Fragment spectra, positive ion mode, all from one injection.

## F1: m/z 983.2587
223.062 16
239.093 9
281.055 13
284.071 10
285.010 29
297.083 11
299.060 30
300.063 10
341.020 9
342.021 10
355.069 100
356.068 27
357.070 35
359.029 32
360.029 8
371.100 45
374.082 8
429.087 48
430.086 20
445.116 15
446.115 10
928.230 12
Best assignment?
Likely siloxane background ion. Elutes at 11.6 min.

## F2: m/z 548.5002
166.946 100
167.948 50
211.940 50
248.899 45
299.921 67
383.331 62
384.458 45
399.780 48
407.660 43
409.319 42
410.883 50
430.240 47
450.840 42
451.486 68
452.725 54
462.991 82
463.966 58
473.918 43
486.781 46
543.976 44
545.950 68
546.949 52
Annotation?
Likely inorganic or metal-containing ion. Elutes at 12.4 min.

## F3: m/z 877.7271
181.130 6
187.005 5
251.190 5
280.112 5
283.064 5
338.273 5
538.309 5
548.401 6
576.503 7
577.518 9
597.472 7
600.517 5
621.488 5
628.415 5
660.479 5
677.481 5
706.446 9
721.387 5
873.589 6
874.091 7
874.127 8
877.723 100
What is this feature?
Tentative composition C57H97O6+. Elutes at 10.4 min.

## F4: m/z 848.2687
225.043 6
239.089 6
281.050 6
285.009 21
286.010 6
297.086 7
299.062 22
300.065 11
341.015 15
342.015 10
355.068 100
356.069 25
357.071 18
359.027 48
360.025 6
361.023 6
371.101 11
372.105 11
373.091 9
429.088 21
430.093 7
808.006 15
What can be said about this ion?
Likely siloxane background ion. Elutes at 11.5 min.

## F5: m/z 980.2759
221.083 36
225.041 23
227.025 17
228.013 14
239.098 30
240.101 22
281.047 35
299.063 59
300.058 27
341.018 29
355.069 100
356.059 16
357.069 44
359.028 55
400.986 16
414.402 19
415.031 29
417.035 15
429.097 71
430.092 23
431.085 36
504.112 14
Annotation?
Likely siloxane background ion. This scan alone may not settle the call. Elutes at 10.7 min.

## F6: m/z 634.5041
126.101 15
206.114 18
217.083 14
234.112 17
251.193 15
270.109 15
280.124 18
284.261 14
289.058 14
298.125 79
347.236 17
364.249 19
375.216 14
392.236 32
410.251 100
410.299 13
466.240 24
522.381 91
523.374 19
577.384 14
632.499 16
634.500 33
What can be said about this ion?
Tentative composition C38H68NO6+. Elutes at 11.0 min.

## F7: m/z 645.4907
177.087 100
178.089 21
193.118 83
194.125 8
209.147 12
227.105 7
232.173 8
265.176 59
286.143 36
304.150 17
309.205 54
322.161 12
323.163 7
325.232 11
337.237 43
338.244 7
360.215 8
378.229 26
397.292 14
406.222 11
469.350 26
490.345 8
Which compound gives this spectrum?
Formula: undetermined. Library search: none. Elutes at 10.1 min.

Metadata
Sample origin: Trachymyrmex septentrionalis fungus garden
MS platform: maXis
Study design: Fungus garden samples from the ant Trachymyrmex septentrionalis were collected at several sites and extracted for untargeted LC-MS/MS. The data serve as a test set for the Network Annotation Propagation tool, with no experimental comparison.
Material: fungus garden
Method: C18 reversed phase, ESI, maXis Q-TOF
Extract: dichloromethane/methanol
Dataset: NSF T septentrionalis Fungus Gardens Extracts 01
